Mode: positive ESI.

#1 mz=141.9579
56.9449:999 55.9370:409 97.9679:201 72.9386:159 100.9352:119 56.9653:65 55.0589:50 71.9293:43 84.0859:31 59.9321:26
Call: Reads as inorganic or metal-containing ion. Estimated probability 0.80. Elutes at 25.0 min.

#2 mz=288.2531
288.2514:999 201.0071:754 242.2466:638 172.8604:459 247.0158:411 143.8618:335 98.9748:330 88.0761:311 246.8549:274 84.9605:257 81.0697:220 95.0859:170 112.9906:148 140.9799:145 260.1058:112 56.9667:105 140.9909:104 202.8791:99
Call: C16H34NO3+; most likely C16H33NO3 as [M+H]+. No structure assigned. Much of the strong signal is not assigned to this ion. Elutes at 24.6 min.

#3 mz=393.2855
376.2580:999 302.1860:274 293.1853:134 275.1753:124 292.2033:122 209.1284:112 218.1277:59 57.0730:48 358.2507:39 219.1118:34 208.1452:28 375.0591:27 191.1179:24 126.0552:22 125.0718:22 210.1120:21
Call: [M+NH4]+ of C21H33N3O3; best candidate, uncertain: CC(C)(C)C(=O)Nc1cc(NC(=O)C(C)(C)C)cc(NC(=O)C(C)(C)C)c1. Estimated probability 0.64. Elutes at 25.0 min.
Ranked candidates for C21H33N3O3 [M+NH4]+: CC(C)(C)C(=O)Nc1cc(NC(=O)C(C)(C)C)cc(NC(=O)C(C)(C)C)c1 0.64; N-[3,5-bis(2-methylbutanoylamino)phenyl]-2-methylbutanamide, CCC(C)C(=O)Nc1cc(NC(=O)C(C)CC)cc(NC(=O)C(C)CC)c1 0.05; something else 0.31
Annotated peaks: 376.2580: C21H34N3O3+ (loss of NH3); 302.1860: C19H26O3+•; 293.1853: C16H25N2O3+ (loss of C5H12N2); 292.2033: C16H26N3O2+ (loss of C5H11NO); 275.1753: C16H23N2O2+ (loss of C5H14N2O); 218.1277: C12H16N3O+ (loss of C9H21NO2); 209.1284: C11H17N2O2+ (loss of C10H20N2O)

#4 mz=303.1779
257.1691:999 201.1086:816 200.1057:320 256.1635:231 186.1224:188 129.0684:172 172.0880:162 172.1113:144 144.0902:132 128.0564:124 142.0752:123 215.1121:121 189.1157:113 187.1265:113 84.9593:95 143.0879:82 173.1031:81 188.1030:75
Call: Composition C18H24NO3+; not identified further. What was isolated is the M+1 isotope of that ion. Elutes at 25.0 min.

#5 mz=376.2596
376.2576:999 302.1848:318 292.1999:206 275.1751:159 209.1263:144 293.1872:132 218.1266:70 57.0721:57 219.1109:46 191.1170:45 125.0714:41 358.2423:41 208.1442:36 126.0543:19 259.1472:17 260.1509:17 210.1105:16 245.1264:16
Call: Likely CC(C)(C)C(=O)Nc1cc(NC(=O)C(C)(C)C)cc(NC(=O)C(C)(C)C)c1 (C21H33N3O3, [M+H]+). This scan alone may not settle the call. Estimated probability 0.71. Elutes at 25.0 min.
Ranked candidates for C21H33N3O3 [M+H]+: CC(C)(C)C(=O)Nc1cc(NC(=O)C(C)(C)C)cc(NC(=O)C(C)(C)C)c1 0.71; something else 0.29
Annotated peaks: 376.2576: C21H34N3O3+ (precursor); 302.1848: C17H24N3O2+ (loss of C4H10O); 293.1872: C16H25N2O3+ (loss of C5H9N); 275.1751: C16H23N2O2+ (loss of C5H11NO); 208.1442: C11H18N3O+ (loss of C10H16O2); 191.1170: C11H15N2O+ (loss of C10H19NO2); 126.0543: C6H8NO2+; 125.0714: C6H9N2O+

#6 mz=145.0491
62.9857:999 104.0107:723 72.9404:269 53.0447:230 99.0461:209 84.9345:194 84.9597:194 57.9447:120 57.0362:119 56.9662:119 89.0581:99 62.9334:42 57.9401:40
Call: Composition C6H9O4+; not identified further. Much of the strong signal is not assigned to this ion. Elutes at 24.9 min.

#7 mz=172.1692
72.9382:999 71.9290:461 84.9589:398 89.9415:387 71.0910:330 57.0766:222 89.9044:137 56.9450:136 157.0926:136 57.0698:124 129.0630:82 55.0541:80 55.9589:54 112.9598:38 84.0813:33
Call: Fragments with one fitting formula: 57.0698 C4H9+, 55.0541 C4H7+. Elutes at 24.3 min.

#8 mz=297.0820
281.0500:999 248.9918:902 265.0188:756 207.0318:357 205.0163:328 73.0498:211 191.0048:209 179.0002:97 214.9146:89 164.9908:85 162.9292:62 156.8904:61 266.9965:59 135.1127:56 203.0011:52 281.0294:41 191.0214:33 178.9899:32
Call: Reads as siloxane background ion. Estimated probability 0.95. Elutes at 25.0 min.

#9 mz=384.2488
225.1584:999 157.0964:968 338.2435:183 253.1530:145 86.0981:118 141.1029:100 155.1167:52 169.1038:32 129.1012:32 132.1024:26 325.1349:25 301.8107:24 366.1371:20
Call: Precursor loses CH2O2 to 338.2435. Fragments with one fitting formula: 141.1029 C7H13N2O+. Elutes at 24.5 min.

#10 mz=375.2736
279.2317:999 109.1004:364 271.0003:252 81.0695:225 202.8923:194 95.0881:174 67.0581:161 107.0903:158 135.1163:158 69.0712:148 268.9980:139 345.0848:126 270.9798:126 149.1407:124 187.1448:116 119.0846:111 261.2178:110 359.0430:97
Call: Ion formula probably C20H39O6+. Estimated probability 0.67. Elutes at 24.7 min.
Annotated peaks: 279.2317: C18H31O2+ (loss of C2H8O4); 135.1163: C10H15+; 119.0846: C9H11+; 109.1004: C8H13+; 81.0695: C6H9+

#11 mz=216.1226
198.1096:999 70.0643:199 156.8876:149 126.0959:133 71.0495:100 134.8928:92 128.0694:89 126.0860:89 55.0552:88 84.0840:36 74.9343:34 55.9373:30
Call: Precursor loses C6H10O4 to 70.0643. Fragments with one fitting formula: 70.0643 C4H8N+, 55.0552 C4H7+. Possible markers: 70.0643 (proline immonium). Elutes at 25.0 min.

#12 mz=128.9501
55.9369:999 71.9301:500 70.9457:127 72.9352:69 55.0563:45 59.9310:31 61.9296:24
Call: Reads as inorganic or metal-containing ion. Estimated probability 0.80. Elutes at 25.0 min.

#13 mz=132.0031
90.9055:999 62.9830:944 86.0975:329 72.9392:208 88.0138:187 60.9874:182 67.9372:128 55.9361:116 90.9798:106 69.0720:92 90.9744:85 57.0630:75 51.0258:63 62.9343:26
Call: Reads as inorganic or metal-containing ion. Estimated probability 0.80. Elutes at 24.9 min.

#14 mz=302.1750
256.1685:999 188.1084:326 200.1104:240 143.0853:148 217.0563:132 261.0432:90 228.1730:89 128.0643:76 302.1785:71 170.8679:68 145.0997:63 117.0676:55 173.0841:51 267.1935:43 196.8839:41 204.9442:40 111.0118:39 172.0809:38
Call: Candidate ion formulas, none certain: C18H24NO3+ 0.92. The first would be C18H23NO3 as [M+H]+. Under C18H24NO3+: fragments: 256.1685 C17H22NO+, 188.1084 C12H14NO+, 143.0853 C11H11+. Elutes at 24.8 min.

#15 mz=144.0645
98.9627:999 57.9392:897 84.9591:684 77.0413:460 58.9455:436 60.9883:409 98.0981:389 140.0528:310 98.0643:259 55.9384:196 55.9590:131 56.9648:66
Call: Ion formula probably C6H10NO3+. The call may need more than this one scan. Much of the strong signal is not assigned to this ion. Elutes at 24.9 min.

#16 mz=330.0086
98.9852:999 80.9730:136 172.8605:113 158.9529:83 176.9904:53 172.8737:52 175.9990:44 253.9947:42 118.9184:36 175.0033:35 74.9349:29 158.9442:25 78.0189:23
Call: Reads as inorganic or metal-containing ion. Estimated probability 0.80. Elutes at 24.9 min.

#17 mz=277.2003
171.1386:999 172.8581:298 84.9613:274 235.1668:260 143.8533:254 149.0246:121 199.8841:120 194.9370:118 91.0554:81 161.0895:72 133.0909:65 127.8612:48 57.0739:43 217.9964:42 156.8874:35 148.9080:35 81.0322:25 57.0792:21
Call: Fragments with one fitting formula: 91.0554 C7H7+. Candidate ion formulas, none certain: C14H29O5+ 0.14. Elutes at 24.6 min.

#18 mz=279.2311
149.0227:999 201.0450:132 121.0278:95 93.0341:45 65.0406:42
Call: Ion formula probably C18H31O2+. The call may need more than this one scan. Much of the strong signal is not assigned to this ion. Elutes at 24.6 min.

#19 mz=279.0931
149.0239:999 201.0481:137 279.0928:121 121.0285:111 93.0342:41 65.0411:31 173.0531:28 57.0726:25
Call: Composition C18H16OP+; not identified further. Much of the strong signal is not assigned to this ion. Elutes at 24.9 min.

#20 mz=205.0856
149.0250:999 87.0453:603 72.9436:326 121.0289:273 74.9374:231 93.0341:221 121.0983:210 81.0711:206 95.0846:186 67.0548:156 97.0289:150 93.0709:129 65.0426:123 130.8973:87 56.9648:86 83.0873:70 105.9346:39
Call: C12H13O3+; most likely C12H12O3 as [M+H]+. No structure assigned. Elutes at 24.9 min.

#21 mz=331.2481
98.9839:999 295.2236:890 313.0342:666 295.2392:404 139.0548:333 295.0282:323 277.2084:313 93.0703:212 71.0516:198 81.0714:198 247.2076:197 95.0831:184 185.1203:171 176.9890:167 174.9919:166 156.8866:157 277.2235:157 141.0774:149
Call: Fragments with one fitting formula: 93.0703 C7H9+. Elutes at 24.4 min.

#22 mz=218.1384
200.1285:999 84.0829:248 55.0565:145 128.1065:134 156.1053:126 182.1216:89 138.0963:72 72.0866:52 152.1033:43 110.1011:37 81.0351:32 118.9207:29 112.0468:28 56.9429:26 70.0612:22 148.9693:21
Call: Ion formula probably C10H20NO4+. The call may need more than this one scan. Estimated probability 0.72. Elutes at 24.9 min.
Annotated peaks: 200.1285: C10H18NO3+ (loss of H2O); 128.1065: C7H14NO+ (loss of C3H6O3)

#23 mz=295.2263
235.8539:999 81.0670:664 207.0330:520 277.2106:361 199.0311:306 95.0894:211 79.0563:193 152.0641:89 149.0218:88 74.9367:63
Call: Ion formula probably C18H31O3+. The call may need more than this one scan. Much of the strong signal is not assigned to this ion. Elutes at 24.4 min.

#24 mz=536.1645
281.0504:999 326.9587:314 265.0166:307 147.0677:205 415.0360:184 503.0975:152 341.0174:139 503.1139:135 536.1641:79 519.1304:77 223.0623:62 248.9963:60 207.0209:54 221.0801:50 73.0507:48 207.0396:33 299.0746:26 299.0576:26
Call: Reads as siloxane background ion. Estimated probability 0.95. Elutes at 24.9 min.

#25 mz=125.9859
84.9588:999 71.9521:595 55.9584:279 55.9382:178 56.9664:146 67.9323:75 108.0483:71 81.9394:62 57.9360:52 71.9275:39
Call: Reads as inorganic or metal-containing ion. Estimated probability 0.80. Elutes at 25.1 min.

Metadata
Source given for the study: vinegar
Mass spectrometer: Agilent 5977B,  TripleTOF5600
Sample: material: commercial vinegar
Dataset: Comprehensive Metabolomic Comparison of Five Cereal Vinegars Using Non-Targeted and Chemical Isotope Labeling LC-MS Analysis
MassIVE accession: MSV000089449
